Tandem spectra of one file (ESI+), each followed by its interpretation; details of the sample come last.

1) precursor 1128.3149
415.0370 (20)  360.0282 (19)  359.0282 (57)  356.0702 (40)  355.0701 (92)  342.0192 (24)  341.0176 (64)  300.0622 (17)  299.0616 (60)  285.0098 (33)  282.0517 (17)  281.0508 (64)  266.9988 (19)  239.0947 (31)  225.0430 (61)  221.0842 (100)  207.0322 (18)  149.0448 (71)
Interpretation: Low-mass fragments fit 149.0448 C5H9O5+. Eluted at 25.4 min.

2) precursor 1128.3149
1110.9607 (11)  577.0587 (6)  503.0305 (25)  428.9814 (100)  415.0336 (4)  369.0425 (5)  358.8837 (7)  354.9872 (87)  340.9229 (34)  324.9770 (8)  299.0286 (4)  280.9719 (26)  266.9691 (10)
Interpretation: Likely siloxane background ion. This scan alone may not settle the call. Eluted at 25.4 min.

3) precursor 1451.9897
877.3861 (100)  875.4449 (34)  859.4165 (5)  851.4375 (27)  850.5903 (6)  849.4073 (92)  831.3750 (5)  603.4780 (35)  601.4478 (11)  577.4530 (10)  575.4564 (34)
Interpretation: Best ion formula, uncertain: C79H146NaO17P2+. This scan alone may not settle the call. Much of the strong signal is not assigned to this ion. Eluted at 25.3 min.

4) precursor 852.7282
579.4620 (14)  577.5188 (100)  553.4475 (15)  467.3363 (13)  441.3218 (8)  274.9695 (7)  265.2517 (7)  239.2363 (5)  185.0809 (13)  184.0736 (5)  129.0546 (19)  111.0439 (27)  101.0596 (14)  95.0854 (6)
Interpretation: Best ion formula, uncertain: C51H98NO8+. Eluted at 25.6 min.
Assigned peaks: 95.0854 = C7H11+; 101.0596 = C5H9O2+; 111.0439 = C6H7O2+; 129.0546 = C6H9O3+; 185.0809 = C9H13O4+; 239.2363 = C16H31O+; 265.2517 = C18H33O+; 441.3218 = C25H45O6+; 467.3363 = C27H47O6+; 553.4475 = C33H61O6+; 577.5188 = C37H69O4+; 579.4620 = C35H63O6+

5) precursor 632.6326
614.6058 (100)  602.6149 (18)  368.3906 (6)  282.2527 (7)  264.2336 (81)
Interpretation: Likely inorganic or metal-containing ion. Eluted at 25.3 min.

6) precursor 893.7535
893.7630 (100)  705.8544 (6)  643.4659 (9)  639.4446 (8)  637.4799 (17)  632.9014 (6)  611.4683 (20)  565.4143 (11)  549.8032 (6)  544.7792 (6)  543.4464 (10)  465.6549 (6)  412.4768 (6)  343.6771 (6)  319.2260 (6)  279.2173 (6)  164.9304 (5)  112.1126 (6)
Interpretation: The ion is C53H101N2O8+. Another ion of the same compound would help confirm this. Eluted at 25.5 min.

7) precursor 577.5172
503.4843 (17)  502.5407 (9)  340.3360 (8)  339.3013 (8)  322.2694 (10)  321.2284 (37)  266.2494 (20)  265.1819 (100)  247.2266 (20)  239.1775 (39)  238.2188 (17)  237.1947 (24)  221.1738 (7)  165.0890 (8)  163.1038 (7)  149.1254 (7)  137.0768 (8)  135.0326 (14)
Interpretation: The ion is C37H69O4+. This scan alone may not settle the call. Eluted at 25.3 min.

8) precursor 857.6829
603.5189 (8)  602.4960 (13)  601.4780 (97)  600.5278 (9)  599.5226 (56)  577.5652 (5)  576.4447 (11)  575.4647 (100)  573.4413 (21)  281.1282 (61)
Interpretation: C51H94NaO8+; most likely C51H94O8 as [M+Na]+. No structure assigned. This scan alone may not settle the call. Eluted at 25.6 min.
Assigned peaks: 599.5226 = C36H71O6+; 601.4780 = C36H66NaO5+; 603.5189 = C35H71O7+

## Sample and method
Species: Homo sapiens
Mass spectrometer: LTQ Orbitrap Velos
Study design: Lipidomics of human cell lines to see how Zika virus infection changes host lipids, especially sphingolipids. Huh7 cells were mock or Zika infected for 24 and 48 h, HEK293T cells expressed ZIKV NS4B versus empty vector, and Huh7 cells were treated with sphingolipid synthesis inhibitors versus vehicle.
This injection: treatment: mock infection; method: positive ion mode lipidomics, LC-MS/MS; strain: Huh7 cell line; time: 24 h post infection; material: cultured cells (lipid extract)
Data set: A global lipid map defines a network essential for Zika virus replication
